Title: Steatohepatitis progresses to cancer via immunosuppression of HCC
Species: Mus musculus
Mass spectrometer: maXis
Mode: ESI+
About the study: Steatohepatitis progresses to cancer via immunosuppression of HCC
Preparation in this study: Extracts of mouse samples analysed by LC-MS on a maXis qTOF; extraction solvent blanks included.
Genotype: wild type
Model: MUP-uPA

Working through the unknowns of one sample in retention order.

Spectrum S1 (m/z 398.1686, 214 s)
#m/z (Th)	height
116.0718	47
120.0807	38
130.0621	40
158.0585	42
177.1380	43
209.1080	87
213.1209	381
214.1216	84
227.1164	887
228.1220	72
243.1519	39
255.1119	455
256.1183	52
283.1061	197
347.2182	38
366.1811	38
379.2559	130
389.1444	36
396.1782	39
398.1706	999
C21H24N3O5+; most likely C21H23N3O5 as [M+H]+. No structure assigned.
Assigned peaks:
120.0807 C8H10N+
158.0585 C10H8NO+
177.1380 C11H17N2+
213.1209 C10H17N2O3+ loss of C11H7NO2
227.1164 C14H15N2O+ loss of C7H9NO4
255.1119 C15H15N2O2+ loss of C6H9NO3
283.1061 C16H15N2O3+ loss of C5H9NO2
398.1706 C21H24N3O5+ (precursor)
Candidates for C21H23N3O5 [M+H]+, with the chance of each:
O=C(Cc1c[nH]c2ccccc12)C(=O)N1CCCC1C(=O)N1CCCC1C(=O)O (in silico) (0.21)
other (0.79)

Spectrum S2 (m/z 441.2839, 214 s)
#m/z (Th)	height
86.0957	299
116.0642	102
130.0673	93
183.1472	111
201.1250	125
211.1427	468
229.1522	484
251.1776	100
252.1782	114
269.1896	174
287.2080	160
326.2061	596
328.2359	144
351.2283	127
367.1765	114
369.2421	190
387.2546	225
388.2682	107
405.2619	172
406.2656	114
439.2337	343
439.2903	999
Losses from the precursor: 2 H2O to 405.2619. Small ions: 86.0957 C5H12N+.

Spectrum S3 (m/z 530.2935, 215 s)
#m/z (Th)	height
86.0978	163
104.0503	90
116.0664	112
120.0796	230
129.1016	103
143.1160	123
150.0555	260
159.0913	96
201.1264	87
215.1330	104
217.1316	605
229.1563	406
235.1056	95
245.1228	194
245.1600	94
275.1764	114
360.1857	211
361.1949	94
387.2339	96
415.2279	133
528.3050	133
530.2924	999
C27H40N5O6+; most likely C27H39N5O6 as [M+H]+. No structure assigned. A better scan would help confirm this.
Assigned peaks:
104.0503 C7H6N+
120.0796 C8H10N+
129.1016 C6H13N2O+
143.1160 C7H15N2O+
159.0913 C10H11N2+
201.1264 C14H17O+
217.1316 C13H17N2O+
229.1563 C16H21O+
235.1056 C12H15N2O3+
245.1228 C9H17N4O4+
245.1600 C10H21N4O3+
275.1764 C21H23+
361.1949 C21H29O5+ loss of C6H11N5O
415.2279 C22H31N4O4+ loss of C5H9NO2
530.2924 C27H40N5O6+ (precursor)
Candidates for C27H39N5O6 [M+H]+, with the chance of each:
CCC(C)C(NC(=O)C1CCCN1C(=O)C(Cc1ccccc1)NC(=O)C1CCCN1C(=O)CN)C(=O)O (0.40)
CC(C)CC(NC(=O)C1CCCN1C(=O)C(Cc1ccccc1)NC(=O)C1CCCN1C(=O)CN)C(=O)O (0.17)
other (0.43)

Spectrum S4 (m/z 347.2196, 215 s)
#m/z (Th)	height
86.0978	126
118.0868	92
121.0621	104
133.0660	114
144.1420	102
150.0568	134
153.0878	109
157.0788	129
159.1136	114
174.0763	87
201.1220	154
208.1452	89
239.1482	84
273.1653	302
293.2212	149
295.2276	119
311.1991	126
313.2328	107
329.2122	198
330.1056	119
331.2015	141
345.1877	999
Losses from the precursor: H2S to 313.2328, 2 H2O to 311.1991, C8H13NO5 to 144.1420. Small ions: 118.0868 C5H12NO2+.

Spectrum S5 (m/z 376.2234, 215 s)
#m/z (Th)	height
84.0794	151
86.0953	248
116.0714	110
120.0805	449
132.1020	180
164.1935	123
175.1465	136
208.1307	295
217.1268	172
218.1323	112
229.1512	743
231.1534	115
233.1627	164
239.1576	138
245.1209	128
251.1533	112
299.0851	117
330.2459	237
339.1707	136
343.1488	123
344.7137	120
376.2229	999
C20H30N3O4+; most likely C20H29N3O4 as [M+H]+. No structure assigned. A better scan would help confirm this.
Assigned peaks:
84.0794 C5H10N+
86.0953 C5H12N+
116.0714 C5H10NO2+
120.0805 C8H10N+
132.1020 C6H14NO2+
175.1465 C13H19+
208.1307 C12H18NO2+ loss of C8H12N2O2
229.1512 C11H21N2O3+ loss of C9H9NO
233.1627 C14H21N2O+ loss of C6H9NO3
251.1533 C17H19N2+ loss of C3H11NO4
376.2229 C20H30N3O4+ (precursor)
Candidates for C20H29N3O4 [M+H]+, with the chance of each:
Phe-Pro-Ile, CCC(C)C(NC(=O)C1CCCN1C(=O)C(N)Cc1ccccc1)C(=O)O (0.28)
CC(C)C(NC(=O)C1CCN(C(=O)C(N)Cc2ccccc2)CC1)C(=O)O (0.05)
other (0.67)

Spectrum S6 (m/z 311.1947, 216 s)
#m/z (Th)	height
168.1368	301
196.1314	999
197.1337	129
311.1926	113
C16H27N2O4+; most likely C16H26N2O4 as [M+H]+. No structure assigned.
Assigned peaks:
168.1368 C10H18NO+ loss of C6H9NO3
196.1314 C11H18NO2+ loss of C5H9NO2
311.1926 C16H27N2O4+ (precursor)
Candidates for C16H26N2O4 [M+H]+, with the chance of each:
CC(C)(C)CC(=O)N1CCCC1C(=O)N1CCC(C(=O)O)C1 (0.13)
CCCCCC(=O)N1CCCC1C(=O)N1CCCC1C(=O)O (in silico) (0.06)
other (0.81)

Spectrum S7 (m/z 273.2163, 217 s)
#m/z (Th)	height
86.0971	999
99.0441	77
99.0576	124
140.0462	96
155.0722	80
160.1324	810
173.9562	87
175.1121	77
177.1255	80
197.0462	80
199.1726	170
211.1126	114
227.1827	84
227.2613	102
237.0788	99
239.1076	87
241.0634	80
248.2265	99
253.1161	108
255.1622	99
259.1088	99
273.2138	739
C14H29N2O3+; most likely C14H28N2O3 as [M+H]+. No structure assigned. A better scan would help confirm this.
Assigned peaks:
86.0971 C5H12N+ loss of C9H17NO3
99.0441 C5H7O2+ loss of C9H22N2O
160.1324 C8H18NO2+ loss of C6H11NO
177.1255 C12H17O+ loss of C2H12N2O2
273.2138 C14H29N2O3+ (precursor)

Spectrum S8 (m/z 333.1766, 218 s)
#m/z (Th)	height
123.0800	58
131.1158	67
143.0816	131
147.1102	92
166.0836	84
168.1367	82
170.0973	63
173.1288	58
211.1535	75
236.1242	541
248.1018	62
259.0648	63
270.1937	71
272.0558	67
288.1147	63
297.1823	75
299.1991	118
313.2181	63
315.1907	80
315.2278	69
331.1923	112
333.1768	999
Best ion formula, uncertain: C16H26N2NaO4+. A better scan would help confirm this.
Assigned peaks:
123.0800 C8H11O+
131.1158 C6H15N2O+
147.1102 C6H15N2O2+ loss of C10H11NaO2
168.1367 C10H18NO+ loss of C6H8NNaO3
333.1768 C16H26N2NaO4+ (precursor)

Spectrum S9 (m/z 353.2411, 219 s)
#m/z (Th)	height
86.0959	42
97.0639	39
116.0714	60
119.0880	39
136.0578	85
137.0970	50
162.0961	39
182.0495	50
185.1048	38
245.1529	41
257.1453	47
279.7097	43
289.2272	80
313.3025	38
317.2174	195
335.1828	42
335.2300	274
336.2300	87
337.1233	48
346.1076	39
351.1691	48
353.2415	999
Losses from the precursor: H2O to 335.2300, 2 H2O to 317.2174. Small ions: 86.0959 C5H12N+.

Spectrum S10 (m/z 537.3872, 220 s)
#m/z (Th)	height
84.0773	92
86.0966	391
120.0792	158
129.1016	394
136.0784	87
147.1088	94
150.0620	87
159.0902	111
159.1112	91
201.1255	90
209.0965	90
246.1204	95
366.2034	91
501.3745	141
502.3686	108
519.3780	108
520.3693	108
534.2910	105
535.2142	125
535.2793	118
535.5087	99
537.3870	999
Composition C30H53N2O6+; not identified further. A better scan would help confirm this.
Assigned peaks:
86.0966 C5H12N+
120.0792 C8H10N+
129.1016 C6H13N2O+
159.0902 C10H11N2+
159.1112 C7H15N2O2+
201.1255 C14H17O+
209.0965 C15H13O+
519.3780 C30H51N2O5+ loss of H2O
537.3870 C30H53N2O6+ (precursor)
Candidates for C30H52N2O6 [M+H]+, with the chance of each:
CC(CCC(=O)NCCCCC(N)C(=O)O)C1CCC2C3C(O)C(O)C4CC(O)CCC4(C)C3CCC12C (in silico) (0.04)
Lys-CA, CC(CCC(=O)NC(CCCCN)C(=O)O)C1CCC2C3C(O)CC4CC(O)CCC4(C)C3CC(O)C12C (0.04)
Lys-bMCA, CC(CCC(=O)NC(CCCCN)C(=O)O)C1CCC2C3C(O)C(O)C4CC(O)CCC4(C)C3CCC12C (in silico) (0.03)
other (0.89)

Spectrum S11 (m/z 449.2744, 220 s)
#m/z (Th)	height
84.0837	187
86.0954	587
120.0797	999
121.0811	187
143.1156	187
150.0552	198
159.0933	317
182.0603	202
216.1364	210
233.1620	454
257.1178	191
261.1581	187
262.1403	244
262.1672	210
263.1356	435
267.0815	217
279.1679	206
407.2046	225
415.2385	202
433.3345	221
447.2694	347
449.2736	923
Best ion formula, uncertain: C23H37N4O5+. A better scan would help confirm this.
Assigned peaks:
86.0954 C5H12N+
120.0797 C8H10N+
143.1156 C7H15N2O+
150.0552 C8H8NO2+
182.0603 C12H8NO+
216.1364 C14H18NO+
233.1620 C14H21N2O+
257.1178 C16H17O3+ loss of C7H20N4O2
261.1581 C15H21N2O2+ loss of C8H16N2O3
279.1679 C15H23N2O3+ loss of C8H14N2O2
449.2736 C23H37N4O5+ (precursor)

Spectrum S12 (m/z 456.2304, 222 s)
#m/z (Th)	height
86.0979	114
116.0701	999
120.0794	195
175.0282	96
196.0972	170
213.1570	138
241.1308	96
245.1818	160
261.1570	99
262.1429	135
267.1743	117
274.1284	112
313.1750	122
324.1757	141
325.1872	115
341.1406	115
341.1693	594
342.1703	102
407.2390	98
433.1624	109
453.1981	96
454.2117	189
Small ions: 116.0701 C5H10NO2+. Ranked ion formulas (unconfirmed): C25H34N3O3S+ 0.17.

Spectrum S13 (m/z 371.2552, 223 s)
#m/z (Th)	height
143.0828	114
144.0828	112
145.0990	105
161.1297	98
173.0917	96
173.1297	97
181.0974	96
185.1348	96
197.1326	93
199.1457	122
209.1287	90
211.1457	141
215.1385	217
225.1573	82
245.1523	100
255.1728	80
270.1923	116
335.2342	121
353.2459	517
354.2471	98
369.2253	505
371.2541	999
Losses from the precursor: H2O to 353.2459, 2 H2O to 335.2342.

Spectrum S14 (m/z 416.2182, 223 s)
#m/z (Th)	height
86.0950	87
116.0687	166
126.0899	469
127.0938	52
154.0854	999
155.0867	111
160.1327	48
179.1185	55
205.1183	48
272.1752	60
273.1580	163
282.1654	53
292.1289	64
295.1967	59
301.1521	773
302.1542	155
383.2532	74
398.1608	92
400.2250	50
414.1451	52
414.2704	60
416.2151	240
Best ion formula, uncertain: C22H30N3O5+. A better scan would help confirm this.
Assigned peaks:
86.0950 C5H12N+
116.0687 C5H10NO2+
126.0899 C7H12NO+
154.0854 C8H12NO2+
160.1327 C8H18NO2+
205.1183 C8H17N2O4+
272.1752 C16H22N3O+ loss of C6H8O4
273.1580 C16H21N2O2+ loss of C6H9NO3
282.1654 C15H24NO4+ loss of C7H6N2O
295.1967 C16H27N2O3+ loss of C6H3NO2
301.1521 C17H21N2O3+ loss of C5H9NO2
416.2151 C22H30N3O5+ (precursor)

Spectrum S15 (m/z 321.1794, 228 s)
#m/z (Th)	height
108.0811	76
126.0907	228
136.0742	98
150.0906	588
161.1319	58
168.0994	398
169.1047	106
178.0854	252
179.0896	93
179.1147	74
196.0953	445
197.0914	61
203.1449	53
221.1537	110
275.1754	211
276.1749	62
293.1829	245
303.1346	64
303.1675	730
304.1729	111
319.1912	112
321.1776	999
Best ion formula, uncertain: C17H25N2O4+. A better scan would help confirm this.
Assigned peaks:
108.0811 C7H10N+
126.0907 C7H12NO+ loss of C10H13NO3
136.0742 C8H10NO+ loss of C9H15NO3
150.0906 C9H12NO+ loss of C8H13NO3
161.1319 C12H17+ loss of C5H8N2O4
168.0994 C9H14NO2+ loss of C8H11NO2
178.0854 C10H12NO2+ loss of C7H13NO2
196.0953 C10H14NO3+ loss of C7H11NO
197.0914 C9H13N2O3+ loss of C8H12O
221.1537 C14H21O2+ loss of C3H4N2O2
275.1754 C16H23N2O2+ loss of CH2O2
293.1829 C16H25N2O3+ loss of CO
303.1675 C17H23N2O3+ loss of H2O
321.1776 C17H25N2O4+ (precursor)

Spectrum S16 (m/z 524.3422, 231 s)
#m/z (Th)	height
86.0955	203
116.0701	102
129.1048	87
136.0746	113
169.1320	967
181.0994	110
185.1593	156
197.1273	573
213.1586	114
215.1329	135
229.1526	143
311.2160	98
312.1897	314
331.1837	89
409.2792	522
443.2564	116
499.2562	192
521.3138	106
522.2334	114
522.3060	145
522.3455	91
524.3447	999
Best ion formula, uncertain: C26H46N5O6+.
Assigned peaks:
86.0955 C5H12N+
116.0701 C5H10NO2+
136.0746 C8H10NO+
169.1320 C9H17N2O+
181.0994 C14H13+
197.1273 C10H17N2O2+
213.1586 C11H21N2O2+
229.1526 C11H21N2O3+
311.2160 C13H31N2O6+
312.1897 C15H26N3O4+
331.1837 C15H27N2O6+ loss of C11H19N3
409.2792 C21H37N4O4+ loss of C5H9NO2
524.3447 C26H46N5O6+ (precursor)
Candidates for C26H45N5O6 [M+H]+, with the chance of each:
CC(C)CC(NC(=O)C(N)C(C)C)C(=O)N1CCCC1C(=O)NC(C(=O)N1CCCC1C(=O)O)C(C)C (0.22)
CC(C)CC(NC(=O)C(NC(=O)C1CCCN1C(=O)C(N)C(C)C)C(C)C)C(=O)N1CCCC1C(=O)O (0.05)
other (0.73)

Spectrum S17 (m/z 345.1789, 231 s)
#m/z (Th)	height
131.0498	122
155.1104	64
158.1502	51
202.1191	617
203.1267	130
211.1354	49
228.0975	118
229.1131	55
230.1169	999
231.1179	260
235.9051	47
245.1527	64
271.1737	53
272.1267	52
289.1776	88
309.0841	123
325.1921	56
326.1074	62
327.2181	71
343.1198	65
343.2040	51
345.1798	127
Best ion formula, uncertain: C19H25N2O4+. A better scan would help confirm this.
Assigned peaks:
203.1267 C10H19O4+ loss of C9H6N2
230.1169 C14H16NO2+ loss of C5H9NO2
245.1527 C16H21O2+ loss of C3H4N2O2
272.1267 C16H18NO3+ loss of C3H7NO
289.1776 C18H25O3+ loss of CN2O
345.1798 C19H25N2O4+ (precursor)

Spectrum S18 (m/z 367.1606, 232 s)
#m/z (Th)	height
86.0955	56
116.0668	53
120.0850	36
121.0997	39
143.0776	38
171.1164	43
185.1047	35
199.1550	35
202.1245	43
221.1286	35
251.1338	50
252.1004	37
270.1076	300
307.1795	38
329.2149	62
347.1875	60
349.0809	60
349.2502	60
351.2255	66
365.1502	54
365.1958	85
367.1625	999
Best ion formula, uncertain: C19H24N2NaO4+. A better scan would help confirm this.

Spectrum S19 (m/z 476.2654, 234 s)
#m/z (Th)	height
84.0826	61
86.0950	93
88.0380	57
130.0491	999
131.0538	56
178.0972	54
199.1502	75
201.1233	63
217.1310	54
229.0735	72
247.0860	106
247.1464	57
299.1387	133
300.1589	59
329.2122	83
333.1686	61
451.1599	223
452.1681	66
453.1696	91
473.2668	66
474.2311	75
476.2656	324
Small ions: 130.0491 C5H8NO3+, 88.0380 C3H6NO2+, 86.0950 C5H12N+.

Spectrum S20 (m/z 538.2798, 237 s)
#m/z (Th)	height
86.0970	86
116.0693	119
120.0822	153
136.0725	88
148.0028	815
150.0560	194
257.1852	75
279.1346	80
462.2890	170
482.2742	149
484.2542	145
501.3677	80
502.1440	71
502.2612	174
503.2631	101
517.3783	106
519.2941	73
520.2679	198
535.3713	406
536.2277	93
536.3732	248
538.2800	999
Best ion formula, uncertain: C26H45NNaO7S+. Class: Steroids and steroid derivatives.
Assigned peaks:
86.0970 C5H12N+
116.0693 C5H10NO2+
120.0822 C5H14NS+
136.0725 C6H11NNaO+
150.0560 C5H12NO2S+
257.1852 C16H26NaO+
462.2890 C23H44NO6S+ loss of C3HNaO
520.2679 C26H43NNaO6S+ loss of H2O
538.2800 C26H45NNaO7S+ (precursor)

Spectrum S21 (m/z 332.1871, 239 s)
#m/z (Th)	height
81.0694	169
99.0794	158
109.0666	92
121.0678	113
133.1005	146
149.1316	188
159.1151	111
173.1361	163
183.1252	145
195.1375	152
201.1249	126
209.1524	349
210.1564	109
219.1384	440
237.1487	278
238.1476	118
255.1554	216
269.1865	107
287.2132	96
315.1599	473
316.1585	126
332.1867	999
Best ion formula, uncertain: C16H30NO4S+. A better scan would help confirm this.
Assigned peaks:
81.0694 C6H9+
99.0794 C6H11O+
121.0678 C5H13OS+
133.1005 C10H13+ loss of C6H17NO4S
149.1316 C11H17+ loss of C5H13NO4S
159.1151 C12H15+ loss of C4H15NO4S
173.1361 C10H21S+ loss of C6H9NO4
195.1375 C12H19O2+ loss of C4H11NO2S
201.1249 C14H17O+ loss of C2H13NO3S
209.1524 C13H21O2+ loss of C3H9NO2S
238.1476 C10H24NO3S+ loss of C6H6O
255.1554 C14H23O4+ loss of C2H7NS
315.1599 C16H27O4S+ loss of NH3
316.1585 C15H26NO4S+ loss of CH4
332.1867 C16H30NO4S+ (precursor)

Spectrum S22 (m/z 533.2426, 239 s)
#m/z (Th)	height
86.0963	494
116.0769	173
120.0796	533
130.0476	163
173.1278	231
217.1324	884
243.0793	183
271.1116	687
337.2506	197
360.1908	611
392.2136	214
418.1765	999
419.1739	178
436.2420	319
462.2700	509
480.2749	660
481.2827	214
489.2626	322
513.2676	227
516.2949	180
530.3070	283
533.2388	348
Small ions: 86.0963 C5H12N+.
